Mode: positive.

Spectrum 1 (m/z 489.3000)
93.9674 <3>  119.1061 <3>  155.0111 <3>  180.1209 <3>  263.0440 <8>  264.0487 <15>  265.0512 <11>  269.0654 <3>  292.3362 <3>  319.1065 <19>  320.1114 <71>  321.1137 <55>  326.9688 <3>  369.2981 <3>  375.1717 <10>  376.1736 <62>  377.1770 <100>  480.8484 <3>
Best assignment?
Tentative composition C29H44O4P+. The selected precursor is its M+2 isotope peak. Eluted at 170 s.

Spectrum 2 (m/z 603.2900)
95.0851 <9> [C7H11+]  98.9839 <6> [H4O4P+]  109.1006 <12> [C8H13+]  121.1007 <8> [C9H13+]  133.1008 <7> [C10H13+]  135.1159 <7> [C10H15+]  155.0096 <61> [C3H8O5P+]  189.1630 <17> [C14H21+]  203.1784 <17> [C15H23+]  245.2252 <10> [C18H29+]  259.2414 <10> [C19H31+]  265.2528 <7> [C18H33O+]  269.2253 <68> [C20H29+]  287.2356 <100> [C20H31O+]  317.0617 <14> [C9H18O10P+]  361.2722 <50> [C23H37O3+]  441.2383 <26> [C23H38O6P+ (loss of C6H10O5)]  603.2938 <7> [precursor]
Annotation?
Tentatively the lipid LPI 20:4 (C29H49O12P, [M+H-H2O]+). Eluted at 182 s.

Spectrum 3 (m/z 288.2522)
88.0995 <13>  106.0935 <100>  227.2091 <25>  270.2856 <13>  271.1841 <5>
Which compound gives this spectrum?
Tentative composition C16H34NO3+. This scan alone may not settle the call. Much of the strong signal is not assigned to this ion. Eluted at 191 s.

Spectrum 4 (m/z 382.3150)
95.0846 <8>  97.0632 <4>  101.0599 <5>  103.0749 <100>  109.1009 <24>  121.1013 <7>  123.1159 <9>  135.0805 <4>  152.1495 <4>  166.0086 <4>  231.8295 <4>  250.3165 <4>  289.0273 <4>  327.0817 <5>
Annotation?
Small ions: 123.1159 C9H15+, 121.1013 C9H13+, 109.1009 C8H13+, 103.0749 C5H11O2+, 95.0846 C7H11+. Eluted at 193 s.

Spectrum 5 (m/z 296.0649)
104.1065 <100> [C5H14NO+ (loss of C3H6KO5P)]  162.0518 <3>  164.0921 <13>  165.0025 <3>  181.9698 <3>  181.9964 <4>  210.0041 <6>  214.0836 <6>  214.9524 <10>  224.0055 <22>  225.0130 <16>  236.8941 <4>  236.9912 <71> [C5H11KO6P+ (loss of C3H9N)]  237.8881 <11>  252.0379 <5> [C6H16KNO5P+ (loss of C2H4O)]  254.8874 <6>  272.9003 <8>  296.0648 <57> [precursor]
What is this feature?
[M+K]+ of C8H20NO6P; best candidate, uncertain: Glycero-3-phosphocholine, C[N+](C)(C)CCOP(=O)([O-])OCC(O)CO. Eluted at 205 s.
Chance of each structure for C8H20NO6P [M+K]+: 0.66 Glycero-3-phosphocholine, C[N+](C)(C)CCOP(=O)([O-])OCC(O)CO; 0.34 other

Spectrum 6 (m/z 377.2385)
116.0703 <28> [C5H10NO2+]  155.1173 <9> [C8H15N2O+]  187.1434 <22> [C9H19N2O2+ (loss of C7H14N2O4)]  213.1226 <1>  237.1701 <2>  245.1486 <6> [C11H21N2O4+ (loss of C5H12N2O2)]  281.1597 <9> [C13H21N4O3+ (loss of C3H12O3)]  313.1860 <12> [C14H25N4O4+ (loss of C2H8O2)]  328.1857 <1>  345.2122 <15> [C15H29N4O5+ (loss of CH4O)]  360.2120 <3> [C16H30N3O6+ (loss of NH3)]  377.2380 <100> [precursor]
Annotation?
[M+H]+ of C16H32N4O6; best candidate, uncertain: COC(=O)NCCCNCCCCN(CCCNC(=O)OC)C(=O)OC. Eluted at 220 s.
Chance of each structure for C16H32N4O6 [M+H]+: 0.70 COC(=O)NCCCNCCCCN(CCCNC(=O)OC)C(=O)OC; 0.30 other

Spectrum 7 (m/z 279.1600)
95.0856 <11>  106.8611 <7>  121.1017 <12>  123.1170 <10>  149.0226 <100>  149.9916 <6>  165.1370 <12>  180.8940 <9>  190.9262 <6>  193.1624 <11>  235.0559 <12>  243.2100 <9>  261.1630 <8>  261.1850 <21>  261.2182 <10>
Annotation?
Small ions: 123.1170 C9H15+, 95.0856 C7H11+. Eluted at 230 s.

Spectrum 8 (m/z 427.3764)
101.0592 <47> [C5H9O2+]  106.0051 <3>  111.0435 <100> [C6H7O2+]  121.0706 <3>  129.0541 <54> [C6H9O3+]  147.0647 <7> [C6H11O4+]  164.9187 <5>  186.1341 <3>  250.7892 <3>  255.1237 <3>  269.2101 <5> [C16H29O3+ (loss of C10H22O)]  287.1486 <3>  293.0128 <3>  302.1058 <3>  411.3540 <3>
Which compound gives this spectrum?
C26H51O4+; most likely C26H50O4 as [M+H]+. No structure assigned. Likely class: Fatty Acyls. Eluted at 240 s.
Chance of each structure for C26H50O4 [M+H]+: 0.21 bis(8-methylnonyl) hexanedioate, CC(C)CCCCCCCOC(=O)CCCCC(=O)OCCCCCCCC(C)C; 0.08 didecyl hexanedioate, CCCCCCCCCCOC(=O)CCCCC(=O)OCCCCCCCCCC; 0.03 bis(5-methyl-2-propan-2-ylhexyl) hexanedioate, CC(C)CCC(COC(=O)CCCCC(=O)OCC(CCC(C)C)C(C)C)C(C)C; 0.68 other

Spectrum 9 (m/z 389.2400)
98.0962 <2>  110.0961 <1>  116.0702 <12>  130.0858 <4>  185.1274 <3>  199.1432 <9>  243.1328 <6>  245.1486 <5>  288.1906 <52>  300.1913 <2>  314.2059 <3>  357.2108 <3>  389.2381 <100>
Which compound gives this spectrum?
Small ions: 130.0858 C6H12NO2+, 116.0702 C5H10NO2+. Eluted at 248 s.

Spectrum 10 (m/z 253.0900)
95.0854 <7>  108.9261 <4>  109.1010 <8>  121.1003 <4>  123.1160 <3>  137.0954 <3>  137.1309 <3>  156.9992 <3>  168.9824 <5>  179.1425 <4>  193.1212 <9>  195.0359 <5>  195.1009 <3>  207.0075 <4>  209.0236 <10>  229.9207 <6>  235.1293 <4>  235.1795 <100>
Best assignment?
Small ions: 109.1010 C8H13+, 95.0854 C7H11+. Eluted at 251 s.

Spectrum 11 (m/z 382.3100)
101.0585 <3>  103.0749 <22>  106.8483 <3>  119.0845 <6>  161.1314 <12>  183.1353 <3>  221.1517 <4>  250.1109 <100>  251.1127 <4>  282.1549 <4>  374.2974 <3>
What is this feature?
Small ions: 161.1314 C12H17+, 119.0845 C9H11+, 103.0749 C5H11O2+. Eluted at 286 s.

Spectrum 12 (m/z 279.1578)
95.0854 <15> [C7H11+ (loss of C9H12O4)]  109.1010 <7> [C8H13+ (loss of C8H10O4)]  113.0608 <7>  121.1005 <8> [C9H13+ (loss of C7H10O4)]  123.0797 <6> [C8H11O+ (loss of C8H12O3)]  149.0225 <100> [C8H5O3+ (loss of C8H18O)]  149.0586 <6> [C9H9O2+ (loss of C7H14O2)]  163.1108 <8> [C11H15O+ (loss of C5H8O3)]  169.0431 <7>  180.1543 <6>  183.1203 <6>  201.0461 <11>  208.0293 <10>  213.9001 <5>  235.0567 <16>  261.2166 <13>  263.2737 <6>
What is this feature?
C16H23O4+; most likely C16H22O4 as [M+H]+. No structure assigned. Likely class: Benzene and substituted derivatives. Eluted at 291 s.
Chance of each structure for C16H22O4 [M+H]+: 0.12 Dibutyl phthalate, CCCCOC(=O)c1ccccc1C(=O)OCCCC; 0.03 Diisobutyl phthalate, CC(C)COC(=O)c1ccccc1C(=O)OCC(C)C; 0.85 other

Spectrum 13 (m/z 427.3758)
101.0592 <66> [C5H9O2+]  111.0435 <100> [C6H7O2+]  129.0540 <42> [C6H9O3+]  147.0650 <4>  223.9648 <3>  295.9281 <3>  317.1298 <4>  337.2980 <3>  413.6687 <4>
What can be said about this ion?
C26H51O4+; most likely C26H50O4 as [M+H]+. No structure assigned. Likely class: Fatty Acyls. Eluted at 306 s.
Chance of each structure for C26H50O4 [M+H]+: 0.21 bis(8-methylnonyl) hexanedioate, CC(C)CCCCCCCOC(=O)CCCCC(=O)OCCCCCCCC(C)C; 0.08 didecyl hexanedioate, CCCCCCCCCCOC(=O)CCCCC(=O)OCCCCCCCCCC; 0.03 bis(5-methyl-2-propan-2-ylhexyl) hexanedioate, CC(C)CCC(COC(=O)CCCCC(=O)OCC(CCC(C)C)C(C)C)C(C)C; 0.68 other

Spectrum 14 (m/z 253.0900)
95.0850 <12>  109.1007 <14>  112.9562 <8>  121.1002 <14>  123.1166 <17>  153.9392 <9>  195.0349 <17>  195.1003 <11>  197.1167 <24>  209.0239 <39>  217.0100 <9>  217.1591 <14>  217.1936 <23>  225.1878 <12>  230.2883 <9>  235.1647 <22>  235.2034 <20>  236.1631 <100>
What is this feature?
Small ions: 123.1166 C9H15+, 121.1002 C9H13+, 109.1007 C8H13+, 95.0850 C7H11+. Eluted at 312 s.

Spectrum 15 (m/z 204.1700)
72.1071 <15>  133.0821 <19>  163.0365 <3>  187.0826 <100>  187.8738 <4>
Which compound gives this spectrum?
The ion is C9H22N3O2+. This scan alone may not settle the call. Much of the strong signal is not assigned to this ion. Eluted at 350 s.

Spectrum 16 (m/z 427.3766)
98.8690 <2>  101.0593 <48> [C5H9O2+]  104.8545 <3>  111.0436 <100> [C6H7O2+]  113.0584 <3>  129.0540 <53> [C6H9O3+]  147.0655 <5> [C6H11O4+]  164.9187 <4>  175.1555 <3>  194.1636 <3>  224.1257 <2>  261.2992 <3>  269.2114 <4> [C16H29O3+ (loss of C10H22O)]  420.7103 <3>
Identity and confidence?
C26H51O4+; most likely C26H50O4 as [M+H]+. No structure assigned. Likely class: Fatty Acyls. Eluted at 366 s.
Chance of each structure for C26H50O4 [M+H]+: 0.21 bis(8-methylnonyl) hexanedioate, CC(C)CCCCCCCOC(=O)CCCCC(=O)OCCCCCCCC(C)C; 0.08 didecyl hexanedioate, CCCCCCCCCCOC(=O)CCCCC(=O)OCCCCCCCCCC; 0.03 bis(5-methyl-2-propan-2-ylhexyl) hexanedioate, CC(C)CCC(COC(=O)CCCCC(=O)OCC(CCC(C)C)C(C)C)C(C)C; 0.68 other

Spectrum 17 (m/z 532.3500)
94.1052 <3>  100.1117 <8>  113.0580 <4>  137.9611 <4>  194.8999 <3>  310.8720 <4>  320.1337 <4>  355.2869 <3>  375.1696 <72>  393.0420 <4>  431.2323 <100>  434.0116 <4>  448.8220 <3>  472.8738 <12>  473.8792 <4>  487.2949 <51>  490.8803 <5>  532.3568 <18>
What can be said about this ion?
Precursor loses C2H7N to 487.2949. Small ions: 100.1117 C6H14N+. Formula candidates: C33H46N3O3+, score 0.23. Eluted at 371 s.

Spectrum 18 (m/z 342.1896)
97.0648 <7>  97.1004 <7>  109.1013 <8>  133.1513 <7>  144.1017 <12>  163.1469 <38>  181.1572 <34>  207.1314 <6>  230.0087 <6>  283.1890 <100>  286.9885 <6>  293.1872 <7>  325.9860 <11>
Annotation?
Formula candidates: C17H28NO6+, score 0.71. Assuming C17H28NO6+: peaks explained: 283.1890 C16H27O4+, 181.1572 C12H21O+, 163.1469 C12H19+, 109.1013 C8H13+, 97.1004 C7H13+, 97.0648 C6H9O+. Eluted at 386 s.

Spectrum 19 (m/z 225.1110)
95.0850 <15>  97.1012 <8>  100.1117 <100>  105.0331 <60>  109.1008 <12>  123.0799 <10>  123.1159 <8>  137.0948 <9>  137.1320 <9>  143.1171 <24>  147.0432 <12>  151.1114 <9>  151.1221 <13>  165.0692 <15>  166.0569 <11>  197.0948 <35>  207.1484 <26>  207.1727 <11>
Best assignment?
Tentative composition C12H17O4+. Eluted at 415 s.

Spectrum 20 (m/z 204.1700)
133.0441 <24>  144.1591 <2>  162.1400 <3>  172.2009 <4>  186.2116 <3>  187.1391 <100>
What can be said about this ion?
The ion is C9H22N3O2+. This scan alone may not settle the call. Much of the strong signal is not assigned to this ion. Eluted at 417 s.

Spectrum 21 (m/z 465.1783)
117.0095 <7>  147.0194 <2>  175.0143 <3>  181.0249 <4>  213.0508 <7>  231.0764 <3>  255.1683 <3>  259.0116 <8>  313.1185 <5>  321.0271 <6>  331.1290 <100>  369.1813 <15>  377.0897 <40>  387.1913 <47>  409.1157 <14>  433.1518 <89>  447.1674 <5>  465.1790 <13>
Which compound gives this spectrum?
Precursor loses CH4O to 433.1518, C4H8 to 409.1157. Eluted at 429 s.

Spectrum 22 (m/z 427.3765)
101.0593 <51> [C5H9O2+]  111.0437 <100> [C6H7O2+]  129.0542 <65> [C6H9O3+]  147.0641 <8> [C6H11O4+]  182.2080 <3>  207.8891 <3>  257.0929 <4>  264.0258 <3>  269.2097 <4> [C16H29O3+ (loss of C10H22O)]  331.9090 <3>  363.6828 <3>  406.2024 <3>  409.2328 <5>
Annotation?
C26H51O4+; most likely C26H50O4 as [M+H]+. No structure assigned. Likely class: Fatty Acyls. Eluted at 434 s.
Chance of each structure for C26H50O4 [M+H]+: 0.21 bis(8-methylnonyl) hexanedioate, CC(C)CCCCCCCOC(=O)CCCCC(=O)OCCCCCCCC(C)C; 0.08 didecyl hexanedioate, CCCCCCCCCCOC(=O)CCCCC(=O)OCCCCCCCCCC; 0.03 bis(5-methyl-2-propan-2-ylhexyl) hexanedioate, CC(C)CCC(COC(=O)CCCCC(=O)OCC(CCC(C)C)C(C)C)C(C)C; 0.68 other

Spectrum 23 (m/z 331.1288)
98.9838 <9> [H4O4P+]  101.0594 <9> [C5H9O2+]  175.0147 <99> [C6H8O4P+ (loss of C9H16O2)]  181.0251 <2>  227.0456 <8> [C10H12O4P+ (loss of C5H12O2)]  231.0768 <24> [C10H16O4P+ (loss of C5H8O2)]  275.0667 <24> [C11H16O6P+ (loss of C4H8)]  331.1291 <100> [precursor]
Identity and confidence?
Tentative composition C15H24O6P+. Eluted at 451 s.
Chance of each structure for C15H23O6P [M+H]+: 0.15 CCCCOP(=O)(OCC1(CO)COC1)Oc1ccccc1 (in silico); 0.85 other

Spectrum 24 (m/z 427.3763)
93.0874 <3>  101.0593 <67> [C5H9O2+]  111.0436 <100> [C6H7O2+]  129.0541 <41> [C6H9O3+]  181.0416 <3>  320.2943 <5>  338.1637 <4>  338.3040 <25>  409.2268 <4>
Best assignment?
C26H51O4+; most likely C26H50O4 as [M+H]+. No structure assigned. Likely class: Fatty Acyls. Eluted at 495 s.
Chance of each structure for C26H50O4 [M+H]+: 0.21 bis(8-methylnonyl) hexanedioate, CC(C)CCCCCCCOC(=O)CCCCC(=O)OCCCCCCCC(C)C; 0.08 didecyl hexanedioate, CCCCCCCCCCOC(=O)CCCCC(=O)OCCCCCCCCCC; 0.03 bis(5-methyl-2-propan-2-ylhexyl) hexanedioate, CC(C)CCC(COC(=O)CCCCC(=O)OCC(CCC(C)C)C(C)C)C(C)C; 0.68 other

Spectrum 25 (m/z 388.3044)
97.1011 <2> [C7H13+]  103.0386 <8> [C4H7O3+]  111.1163 <2> [C8H15+]  121.1006 <2> [C9H13+]  135.1163 <3> [C10H15+]  139.1109 <2> [C9H15O+]  144.1010 <9> [C7H14NO2+]  145.0487 <23> [C6H9O4+]  153.1267 <2> [C10H17O+]  163.0743 <2> [C10H11O2+]  175.0135 <2>  191.1782 <5> [C14H23+ (loss of C7H19NO5)]  209.1886 <8> [C14H25O+ (loss of C7H17NO4)]  311.2199 <11> [C18H31O4+ (loss of C3H11NO)]  329.2323 <2> [C18H33O5+ (loss of C3H9N)]  331.1275 <2>  332.1320 <5>  388.3037 <100> [precursor]
Which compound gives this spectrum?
Tentatively the lipid CAR 14:0;O (C21H41NO5, [M+H]+). Eluted at 504 s.

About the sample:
Organism: Mus musculus
MS platform: LTQ Orbitrap Velos
Study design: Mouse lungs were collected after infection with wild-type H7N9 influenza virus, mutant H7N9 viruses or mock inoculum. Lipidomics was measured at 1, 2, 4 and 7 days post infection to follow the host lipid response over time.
This injection: material: lung; method: lipidomics LC-MS/MS positive mode, LTQ Orbitrap Velos; time: 1 days
Project: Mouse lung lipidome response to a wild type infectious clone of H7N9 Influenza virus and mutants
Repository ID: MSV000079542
